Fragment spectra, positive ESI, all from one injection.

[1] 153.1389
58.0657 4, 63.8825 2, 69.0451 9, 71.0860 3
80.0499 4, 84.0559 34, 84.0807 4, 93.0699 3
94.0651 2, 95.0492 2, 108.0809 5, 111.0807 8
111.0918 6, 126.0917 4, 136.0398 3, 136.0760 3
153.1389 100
Best ion formula, uncertain: C9H17N2+. This scan alone may not settle the call. Eluted at 123 s.

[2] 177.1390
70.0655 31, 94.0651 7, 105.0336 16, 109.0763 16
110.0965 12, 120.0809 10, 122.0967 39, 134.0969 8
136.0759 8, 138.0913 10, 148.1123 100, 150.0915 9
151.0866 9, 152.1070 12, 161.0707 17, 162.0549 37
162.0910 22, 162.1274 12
Best ion formula, uncertain: C11H17N2+. Eluted at 128 s.
Assigned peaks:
  m/z 70.0655 C4H8N+ (loss of C7H9N)
  m/z 94.0651 C6H8N+ (loss of C5H9N)
  m/z 109.0763 C6H9N2+ (loss of C5H8)
  m/z 110.0965 C7H12N+ (loss of C4H5N)
  m/z 120.0809 C8H10N+ (loss of C3H7N)
  m/z 122.0967 C8H12N+ (loss of C3H5N)
  m/z 134.0969 C9H12N+ (loss of C2H5N)
  m/z 148.1123 C10H14N+ (loss of CH3N)

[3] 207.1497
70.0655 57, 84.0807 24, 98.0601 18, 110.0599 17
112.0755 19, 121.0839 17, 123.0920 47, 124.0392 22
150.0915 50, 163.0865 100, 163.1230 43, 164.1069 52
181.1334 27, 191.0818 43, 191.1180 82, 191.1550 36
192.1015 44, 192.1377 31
Ion formula C12H19N2O+; adduct and structure open. This scan alone may not settle the call. Eluted at 131 s.
Assigned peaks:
  m/z 70.0655 C4H8N+ (loss of C8H11NO)
  m/z 84.0807 C5H10N+ (loss of C7H9NO)
  m/z 98.0601 C5H8NO+ (loss of C7H11N)
  m/z 110.0599 C6H8NO+ (loss of C6H11N)
  m/z 112.0755 C6H10NO+ (loss of C6H9N)
  m/z 123.0920 C7H11N2+ (loss of C5H8O)
  m/z 150.0915 C9H12NO+ (loss of C3H7N)
  m/z 163.0865 C9H11N2O+ (loss of C3H8)
  m/z 163.1230 C10H15N2+ (loss of C2H4O)
  m/z 164.1069 C10H14NO+ (loss of C2H5N)
  m/z 181.1334 C10H17N2O+ (loss of C2H2)
  m/z 191.1180 C11H15N2O+ (loss of CH4)

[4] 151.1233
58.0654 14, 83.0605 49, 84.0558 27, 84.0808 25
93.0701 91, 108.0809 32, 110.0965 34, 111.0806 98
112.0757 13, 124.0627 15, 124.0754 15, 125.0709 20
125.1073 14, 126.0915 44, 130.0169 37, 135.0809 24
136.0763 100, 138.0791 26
Ion formula C9H15N2+; adduct and structure open. This scan alone may not settle the call. Much of the strong signal is not assigned to this ion. Eluted at 129 s.

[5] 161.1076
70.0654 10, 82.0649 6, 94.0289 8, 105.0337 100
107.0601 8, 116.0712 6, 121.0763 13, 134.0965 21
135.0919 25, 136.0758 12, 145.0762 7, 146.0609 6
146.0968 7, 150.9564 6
Best ion formula, uncertain: C10H13N2+. Much of the strong signal is not assigned to this ion. Eluted at 125 s.

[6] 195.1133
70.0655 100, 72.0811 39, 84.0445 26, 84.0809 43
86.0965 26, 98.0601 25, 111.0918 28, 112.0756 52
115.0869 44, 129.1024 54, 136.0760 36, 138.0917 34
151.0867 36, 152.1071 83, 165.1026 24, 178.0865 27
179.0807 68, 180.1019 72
C10H15N2O2+; most likely C10H14N2O2 as [M+H]+. No structure assigned. Eluted at 122 s.
Assigned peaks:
  m/z 70.0655 C4H8N+ (loss of C6H7NO2)
  m/z 72.0811 C4H10N+ (loss of C6H5NO2)
  m/z 84.0445 C4H6NO+ (loss of C6H9NO)
  m/z 84.0809 C5H10N+ (loss of C5H5NO2)
  m/z 86.0965 C5H12N+ (loss of C5H3NO2)
  m/z 98.0601 C5H8NO+ (loss of C5H7NO)
  m/z 111.0918 C6H11N2+ (loss of C4H4O2)
  m/z 112.0756 C6H10NO+ (loss of C4H5NO)
  m/z 115.0869 C5H11N2O+ (loss of C5H4O)
  m/z 129.1024 C6H13N2O+ (loss of C4H2O)
  m/z 136.0760 C8H10NO+ (loss of C2H5NO)
  m/z 138.0917 C8H12NO+ (loss of C2H3NO)
  m/z 151.0867 C8H11N2O+ (loss of C2H4O)
  m/z 152.1071 C9H14NO+ (loss of HNCO)
  m/z 165.1026 C9H13N2O+ (loss of CH2O)
  m/z 178.0865 C10H12NO2+ (loss of NH3)

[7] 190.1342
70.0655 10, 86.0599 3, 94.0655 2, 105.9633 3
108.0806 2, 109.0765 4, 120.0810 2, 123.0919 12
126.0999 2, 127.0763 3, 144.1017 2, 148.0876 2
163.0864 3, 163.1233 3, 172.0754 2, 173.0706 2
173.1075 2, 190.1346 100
C11H16N3+; most likely C11H15N3 as [M+H]+. No structure assigned. This scan alone may not settle the call. Eluted at 128 s.
Assigned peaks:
  m/z 70.0655 C4H8N+ (loss of C7H8N2)
  m/z 94.0655 C6H8N+ (loss of C5H8N2)
  m/z 108.0806 C7H10N+ (loss of C4H6N2)
  m/z 109.0765 C6H9N2+ (loss of C5H7N)
  m/z 120.0810 C8H10N+ (loss of C3H6N2)
  m/z 123.0919 C7H11N2+ (loss of C4H5N)
  m/z 148.0876 C8H10N3+ (loss of C3H6)
  m/z 163.1233 C10H15N2+ (loss of HCN)
  m/z 173.1075 C11H13N2+ (loss of NH3)
  m/z 190.1346 precursor

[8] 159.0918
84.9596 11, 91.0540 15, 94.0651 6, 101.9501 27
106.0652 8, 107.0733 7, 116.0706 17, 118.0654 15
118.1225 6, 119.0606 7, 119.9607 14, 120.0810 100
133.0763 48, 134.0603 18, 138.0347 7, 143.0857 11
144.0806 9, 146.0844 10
C10H11N2+; most likely C10H10N2 as [M+H]+. No structure assigned. Eluted at 128 s.
Assigned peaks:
  m/z 91.0540 C7H7+ (loss of C3H4N2)
  m/z 94.0651 C6H8N+ (loss of C4H3N)
  m/z 106.0652 C7H8N+ (loss of C3H3N)
  m/z 118.0654 C8H8N+ (loss of C2H3N)
  m/z 119.0606 C7H7N2+ (loss of C3H4)
  m/z 120.0810 C8H10N+ (loss of C2HN)
  m/z 133.0763 C8H9N2+ (loss of C2H2)
Candidates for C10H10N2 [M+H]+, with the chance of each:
  6,7-diazapentacyclo[6.4.0.02,4.03,10.05,9]dodeca-6,11-diene, C1=CC2C3C4N=NC3C3C(C14)C23, p=9%
  1,4-dimethyl-2,7-naphthyridine, Cc1cnc(C)c2cnccc12, p=6%
  7-methyl-5H-1,4-benzodiazepine, Cc1ccc2c(c1)CN=CC=N2, p=5%
  other, p=80%

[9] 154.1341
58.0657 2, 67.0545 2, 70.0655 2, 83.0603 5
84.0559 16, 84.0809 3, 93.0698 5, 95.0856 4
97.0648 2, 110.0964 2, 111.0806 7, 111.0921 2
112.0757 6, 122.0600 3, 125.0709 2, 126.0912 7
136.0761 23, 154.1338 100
Best ion formula, uncertain: C8H16N3+. Eluted at 129 s.

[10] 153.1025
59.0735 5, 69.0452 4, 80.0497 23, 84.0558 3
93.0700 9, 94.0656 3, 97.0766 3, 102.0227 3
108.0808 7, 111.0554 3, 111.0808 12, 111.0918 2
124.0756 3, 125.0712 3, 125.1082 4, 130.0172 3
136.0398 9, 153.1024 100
C8H13N2O+; most likely C8H12N2O as [M+H]+. No structure assigned. Eluted at 124 s.
Assigned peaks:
  m/z 69.0452 C3H5N2+ (loss of C5H8O)
  m/z 80.0497 C5H6N+ (loss of C3H7NO)
  m/z 93.0700 C7H9+ (loss of CH4N2O)
  m/z 94.0656 C6H8N+ (loss of C2H5NO)
  m/z 97.0766 C5H9N2+ (loss of C3H4O)
  m/z 108.0808 C7H10N+ (loss of CH3NO)
  m/z 111.0554 C5H7N2O+ (loss of C3H6)
  m/z 111.0808 C7H11O+ (loss of CH2N2)
  m/z 111.0918 C6H11N2+ (loss of C2H2O)
  m/z 124.0756 C7H10NO+ (loss of CH3N)
  m/z 125.0712 C6H9N2O+ (loss of C2H4)
  m/z 125.1082 C7H13N2+ (loss of CO)
  m/z 153.1024 precursor

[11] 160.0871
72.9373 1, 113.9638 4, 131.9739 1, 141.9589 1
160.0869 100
Likely inorganic or metal-containing ion. Eluted at 126 s.

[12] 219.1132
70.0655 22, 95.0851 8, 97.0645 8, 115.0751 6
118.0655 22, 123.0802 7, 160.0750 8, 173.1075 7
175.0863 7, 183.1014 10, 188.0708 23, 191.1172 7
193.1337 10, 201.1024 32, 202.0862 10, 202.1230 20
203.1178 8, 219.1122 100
C12H15N2O2+; most likely C12H14N2O2 as [M+H]+. No structure assigned. Eluted at 126 s.
Assigned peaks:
  m/z 70.0655 C4H8N+ (loss of C8H7NO2)
  m/z 95.0851 C7H11+ (loss of C5H4N2O2)
  m/z 97.0645 C6H9O+ (loss of C6H6N2O)
  m/z 115.0751 C6H11O2+ (loss of C6H4N2)
  m/z 118.0655 C8H8N+ (loss of C4H7NO2)
  m/z 123.0802 C8H11O+ (loss of C4H4N2O)
  m/z 173.1075 C11H13N2+ (loss of CH2O2)
  m/z 175.0863 C10H11N2O+ (loss of C2H4O)
  m/z 188.0708 C11H10NO2+ (loss of CH5N)
  m/z 201.1024 C12H13N2O+ (loss of H2O)
  m/z 202.0862 C12H12NO2+ (loss of NH3)
  m/z 219.1122 precursor

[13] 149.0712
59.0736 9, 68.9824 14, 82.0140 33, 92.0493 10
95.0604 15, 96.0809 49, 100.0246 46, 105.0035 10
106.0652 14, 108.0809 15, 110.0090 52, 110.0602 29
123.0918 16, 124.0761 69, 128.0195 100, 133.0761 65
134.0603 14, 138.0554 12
Ion formula C8H9N2O+; adduct and structure open. This scan alone may not settle the call. Much of the strong signal is not assigned to this ion. Eluted at 122 s.

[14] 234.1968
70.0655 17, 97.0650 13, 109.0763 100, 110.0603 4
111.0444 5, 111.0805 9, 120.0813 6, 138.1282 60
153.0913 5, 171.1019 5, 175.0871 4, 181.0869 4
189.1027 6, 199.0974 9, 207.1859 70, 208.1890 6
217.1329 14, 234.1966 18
Best ion formula, uncertain: C14H24N3+. Eluted at 131 s.
Assigned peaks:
  m/z 70.0655 C4H8N+ (loss of C10H16N2)
  m/z 109.0763 C6H9N2+ (loss of C8H15N)
  m/z 120.0813 C8H10N+ (loss of C6H14N2)
  m/z 138.1282 C9H16N+ (loss of C5H8N2)
  m/z 207.1859 C13H23N2+ (loss of HCN)
  m/z 234.1966 precursor

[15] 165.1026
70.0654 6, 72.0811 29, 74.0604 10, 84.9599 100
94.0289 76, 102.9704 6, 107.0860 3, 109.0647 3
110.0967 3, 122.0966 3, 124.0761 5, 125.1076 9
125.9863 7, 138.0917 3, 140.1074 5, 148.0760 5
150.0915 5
Best ion formula, uncertain: C9H13N2O+. Eluted at 127 s.
Assigned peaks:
  m/z 70.0654 C4H8N+ (loss of C5H5NO)
  m/z 72.0811 C4H10N+ (loss of C5H3NO)
  m/z 74.0604 C3H8NO+ (loss of C6H5N)
  m/z 94.0289 C5H4NO+ (loss of C4H9N)
  m/z 124.0761 C7H10NO+ (loss of C2H3N)
  m/z 148.0760 C9H10NO+ (loss of NH3)

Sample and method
Species: Homo sapiens
MS platform: Q Exactive
Preparation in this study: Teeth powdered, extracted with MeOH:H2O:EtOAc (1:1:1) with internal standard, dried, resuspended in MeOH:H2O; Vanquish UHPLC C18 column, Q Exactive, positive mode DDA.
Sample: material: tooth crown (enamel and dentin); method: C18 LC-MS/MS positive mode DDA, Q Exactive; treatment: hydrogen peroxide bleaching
Title: phase 3 300 human teeth samples
Accession: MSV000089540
